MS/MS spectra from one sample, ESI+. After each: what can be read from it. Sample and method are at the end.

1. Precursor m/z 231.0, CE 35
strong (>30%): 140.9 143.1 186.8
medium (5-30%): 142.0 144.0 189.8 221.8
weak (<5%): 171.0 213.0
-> Likely inorganic or metal-containing ion. Confidence 0.65. Elutes at 19.5 min.

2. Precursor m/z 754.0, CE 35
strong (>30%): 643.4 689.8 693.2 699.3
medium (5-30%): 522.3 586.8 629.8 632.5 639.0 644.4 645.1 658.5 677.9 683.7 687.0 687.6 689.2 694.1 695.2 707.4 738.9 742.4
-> Likely multiply charged ion. Another ion of the same compound would help confirm this. Confidence 0.90. The spectrum may be mixed. Elutes at 43.5 min.

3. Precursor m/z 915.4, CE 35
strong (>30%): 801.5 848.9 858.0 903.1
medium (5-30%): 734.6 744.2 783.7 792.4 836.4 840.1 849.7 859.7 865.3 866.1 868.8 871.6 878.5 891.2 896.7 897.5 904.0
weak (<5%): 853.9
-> Likely multiply charged ion. Another ion of the same compound would help confirm this. Confidence 0.90. The spectrum may be mixed. Elutes at 38.1 min.

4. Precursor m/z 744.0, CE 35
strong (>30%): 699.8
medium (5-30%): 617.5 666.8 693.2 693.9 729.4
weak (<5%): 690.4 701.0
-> Likely multiply charged ion. Another ion of the same compound would help confirm this. Confidence 0.90. The spectrum may be mixed. Elutes at 41.1 min.

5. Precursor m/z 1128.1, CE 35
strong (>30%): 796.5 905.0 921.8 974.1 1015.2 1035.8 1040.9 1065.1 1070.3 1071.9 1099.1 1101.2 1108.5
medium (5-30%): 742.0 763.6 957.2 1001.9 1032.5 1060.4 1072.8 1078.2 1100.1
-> Likely multiply charged ion. Another ion of the same compound would help confirm this. Confidence 0.90. The spectrum may be mixed. Elutes at 47.8 min.

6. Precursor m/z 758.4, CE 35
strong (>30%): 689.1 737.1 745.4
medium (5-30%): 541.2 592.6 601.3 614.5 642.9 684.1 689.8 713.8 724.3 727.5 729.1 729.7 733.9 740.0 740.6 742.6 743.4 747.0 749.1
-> Likely multiply charged ion. Another ion of the same compound would help confirm this. Confidence 0.90. The spectrum may be mixed. Elutes at 40.5 min.

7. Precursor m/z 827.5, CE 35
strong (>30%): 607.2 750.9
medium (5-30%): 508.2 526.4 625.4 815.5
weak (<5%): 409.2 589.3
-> Likely multiply charged ion. Another ion of the same compound would help confirm this. Confidence 0.90. The spectrum may be mixed. Elutes at 44.1 min.

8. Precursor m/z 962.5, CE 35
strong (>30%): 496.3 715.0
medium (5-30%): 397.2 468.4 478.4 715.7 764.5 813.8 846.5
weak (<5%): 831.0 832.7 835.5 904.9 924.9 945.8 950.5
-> Likely multiply charged ion. Another ion of the same compound would help confirm this. Confidence 0.90. The spectrum may be mixed. Elutes at 46.2 min.

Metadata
Listed for the study as a whole: food metagenome, blank sample
MS platform: LTQ-FT (Thermo Fisher Scientific)
Run details: organism: food metagenome; food: Pork hum
Dataset: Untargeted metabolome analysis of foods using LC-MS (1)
